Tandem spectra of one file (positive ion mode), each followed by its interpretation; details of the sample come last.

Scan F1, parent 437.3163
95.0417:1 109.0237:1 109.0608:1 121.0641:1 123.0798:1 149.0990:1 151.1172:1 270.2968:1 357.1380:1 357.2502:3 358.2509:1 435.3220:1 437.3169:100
Tentative composition C28H41N2O2+. This scan alone may not settle the call. tR 246 s.

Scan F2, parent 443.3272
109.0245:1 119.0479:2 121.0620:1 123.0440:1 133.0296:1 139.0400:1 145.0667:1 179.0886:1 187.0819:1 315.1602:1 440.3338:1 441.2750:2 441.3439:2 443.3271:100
No annotation. tR 227 s.

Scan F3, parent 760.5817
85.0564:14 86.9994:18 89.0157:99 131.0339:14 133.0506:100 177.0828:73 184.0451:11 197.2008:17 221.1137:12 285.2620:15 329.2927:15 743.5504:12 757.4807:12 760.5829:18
Fragments with one fitting formula: 133.0506 C6H5N4+, 131.0339 C5H7O4+. tR 236 s.

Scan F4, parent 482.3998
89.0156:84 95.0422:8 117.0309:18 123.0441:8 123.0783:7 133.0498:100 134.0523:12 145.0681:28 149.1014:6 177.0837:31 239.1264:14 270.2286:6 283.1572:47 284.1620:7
Fragments with one fitting formula: 133.0498 C5H9O4+. tR 229 s.

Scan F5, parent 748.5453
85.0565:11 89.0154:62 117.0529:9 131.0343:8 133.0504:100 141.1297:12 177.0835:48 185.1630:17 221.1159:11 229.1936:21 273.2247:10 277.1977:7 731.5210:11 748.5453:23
Fragments with one fitting formula: 133.0504 C6H5N4+, 131.0343 C5H7O4+. tR 207 s.

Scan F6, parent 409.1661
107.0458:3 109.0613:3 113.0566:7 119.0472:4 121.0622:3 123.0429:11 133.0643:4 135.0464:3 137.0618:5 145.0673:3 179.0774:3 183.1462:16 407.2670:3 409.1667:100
No annotation. tR 192 s.

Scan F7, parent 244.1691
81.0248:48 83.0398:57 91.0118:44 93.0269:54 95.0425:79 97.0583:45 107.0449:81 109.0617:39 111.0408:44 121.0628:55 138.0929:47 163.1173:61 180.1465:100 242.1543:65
No annotation. tR 168 s.

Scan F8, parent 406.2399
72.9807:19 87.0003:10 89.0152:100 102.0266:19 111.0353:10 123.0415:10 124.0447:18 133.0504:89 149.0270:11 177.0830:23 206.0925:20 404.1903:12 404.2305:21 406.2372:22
Fragments with one fitting formula: 133.0504 C6H5N4+. tR 153 s.

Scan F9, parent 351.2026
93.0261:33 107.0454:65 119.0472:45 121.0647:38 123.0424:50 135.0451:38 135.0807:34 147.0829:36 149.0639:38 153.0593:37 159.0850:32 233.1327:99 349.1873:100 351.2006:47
Fragments with one fitting formula: 135.0807 C9H11O+, 121.0647 C8H9O+. tR 176 s.

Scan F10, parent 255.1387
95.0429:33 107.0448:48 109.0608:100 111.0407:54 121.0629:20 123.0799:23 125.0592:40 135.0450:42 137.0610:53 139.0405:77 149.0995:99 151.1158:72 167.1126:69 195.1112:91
No annotation. tR 179 s.

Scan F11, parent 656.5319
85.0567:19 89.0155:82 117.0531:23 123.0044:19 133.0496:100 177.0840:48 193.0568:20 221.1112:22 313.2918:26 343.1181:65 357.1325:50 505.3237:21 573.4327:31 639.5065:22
Fragments with one fitting formula: 133.0496 C5H9O4+. tR 254 s.

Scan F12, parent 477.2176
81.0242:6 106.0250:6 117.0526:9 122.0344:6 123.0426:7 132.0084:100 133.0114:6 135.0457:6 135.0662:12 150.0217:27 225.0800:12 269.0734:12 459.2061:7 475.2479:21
Formula candidates: C23H33N4O5S+ (70% of fragment height). Fragments with one fitting formula: 135.0662 C6H7N4+, 122.0344 C5H4N3O+. tR 163 s.

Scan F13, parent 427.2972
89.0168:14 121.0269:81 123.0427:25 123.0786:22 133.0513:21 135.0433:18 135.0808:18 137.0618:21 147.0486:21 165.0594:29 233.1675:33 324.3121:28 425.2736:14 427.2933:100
Fragments with one fitting formula: 135.0808 C9H11O+, 133.0513 C6H5N4+. tR 213 s.

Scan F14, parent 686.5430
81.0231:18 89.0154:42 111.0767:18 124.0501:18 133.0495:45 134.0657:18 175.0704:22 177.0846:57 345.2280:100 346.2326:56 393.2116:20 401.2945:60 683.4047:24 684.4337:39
Fragments with one fitting formula: 133.0495 C5H9O4+, 124.0501 C5H6N3O+. tR 245 s.

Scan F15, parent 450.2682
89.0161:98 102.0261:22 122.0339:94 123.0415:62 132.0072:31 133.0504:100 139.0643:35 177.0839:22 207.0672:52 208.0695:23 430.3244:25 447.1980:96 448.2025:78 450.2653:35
Not annotated. tR 155 s.

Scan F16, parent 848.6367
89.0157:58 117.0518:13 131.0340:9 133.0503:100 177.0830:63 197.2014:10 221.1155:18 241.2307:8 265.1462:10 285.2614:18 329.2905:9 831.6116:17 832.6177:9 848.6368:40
Fragments with one fitting formula: 131.0340 C5H7O4+. tR 234 s.

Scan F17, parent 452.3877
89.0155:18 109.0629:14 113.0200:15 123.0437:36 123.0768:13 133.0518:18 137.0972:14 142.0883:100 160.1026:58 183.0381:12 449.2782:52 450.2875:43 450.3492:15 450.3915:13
No confident match or formula. tR 240 s.

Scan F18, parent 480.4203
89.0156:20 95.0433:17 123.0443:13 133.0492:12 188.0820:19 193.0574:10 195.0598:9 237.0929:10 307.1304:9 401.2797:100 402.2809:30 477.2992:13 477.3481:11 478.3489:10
Not annotated. tR 257 s.

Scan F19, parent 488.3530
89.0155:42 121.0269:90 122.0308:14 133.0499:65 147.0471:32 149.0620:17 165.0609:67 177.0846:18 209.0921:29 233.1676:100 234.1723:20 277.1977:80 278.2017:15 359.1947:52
Formula candidates: C25H50N3O4S+ (61% of fragment height). Fragments with one fitting formula: 133.0499 C5H9O4+. tR 212 s.

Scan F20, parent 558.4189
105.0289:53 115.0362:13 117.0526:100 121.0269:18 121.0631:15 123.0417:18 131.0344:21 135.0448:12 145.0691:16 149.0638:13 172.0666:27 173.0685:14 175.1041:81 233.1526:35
Fragments with one fitting formula: 131.0344 C5H7O4+. tR 185 s.

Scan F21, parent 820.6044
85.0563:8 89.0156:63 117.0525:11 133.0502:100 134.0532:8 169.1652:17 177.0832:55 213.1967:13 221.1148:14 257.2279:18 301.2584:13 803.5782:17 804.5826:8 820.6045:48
Mass differences fit NH3 to 803.5782. tR 220 s.

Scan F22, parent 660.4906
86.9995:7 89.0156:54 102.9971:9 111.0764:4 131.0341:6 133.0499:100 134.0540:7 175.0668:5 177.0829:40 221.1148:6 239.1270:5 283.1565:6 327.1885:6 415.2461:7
Fragments with one fitting formula: 133.0499 C5H9O4+, 131.0341 C5H7O4+. tR 201 s.

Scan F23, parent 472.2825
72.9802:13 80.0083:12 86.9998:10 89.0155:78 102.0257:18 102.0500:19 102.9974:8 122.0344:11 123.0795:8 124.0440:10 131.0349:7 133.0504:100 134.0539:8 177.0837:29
Fragments with one fitting formula: 133.0504 C6H5N4+, 122.0344 C5H4N3O+. tR 155 s.

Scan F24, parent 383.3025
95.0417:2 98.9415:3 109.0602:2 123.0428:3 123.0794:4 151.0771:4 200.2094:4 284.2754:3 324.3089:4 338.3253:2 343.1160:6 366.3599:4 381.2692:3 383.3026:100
Unknown. tR 248 s.

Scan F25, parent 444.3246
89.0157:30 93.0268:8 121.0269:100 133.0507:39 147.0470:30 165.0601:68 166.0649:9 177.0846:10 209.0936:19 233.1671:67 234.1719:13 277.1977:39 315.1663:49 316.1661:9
Fragments with one fitting formula: 133.0507 C6H5N4+. tR 212 s.

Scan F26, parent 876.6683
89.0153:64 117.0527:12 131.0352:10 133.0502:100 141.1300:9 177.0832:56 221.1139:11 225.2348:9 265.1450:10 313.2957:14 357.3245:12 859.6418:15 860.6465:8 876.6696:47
Mass differences fit NH3 to 859.6418. tR 250 s.

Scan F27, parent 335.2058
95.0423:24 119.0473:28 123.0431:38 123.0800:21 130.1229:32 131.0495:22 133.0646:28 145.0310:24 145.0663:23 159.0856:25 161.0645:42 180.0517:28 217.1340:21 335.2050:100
Fragments with one fitting formula: 130.1229 C7H16NO+, 123.0800 C8H11O+. tR 196 s.

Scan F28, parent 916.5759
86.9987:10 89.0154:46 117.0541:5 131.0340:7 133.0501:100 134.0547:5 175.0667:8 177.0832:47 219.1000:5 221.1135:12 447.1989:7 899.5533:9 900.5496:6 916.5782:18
Fragments with one fitting formula: 131.0340 C5H7O4+, 117.0541 C5H9O3+. tR 155 s.

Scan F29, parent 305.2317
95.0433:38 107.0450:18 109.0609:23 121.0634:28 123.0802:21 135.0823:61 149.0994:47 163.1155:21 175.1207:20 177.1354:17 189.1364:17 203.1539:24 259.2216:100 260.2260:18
No annotation. tR 232 s.

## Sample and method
Mass spectrometer: impact HD
Run type: medium control
Extract: methanol; C18 solid phase extraction
Material: culture supernatant (exometabolome)
Study: Pseudo-nitzschia multistriata
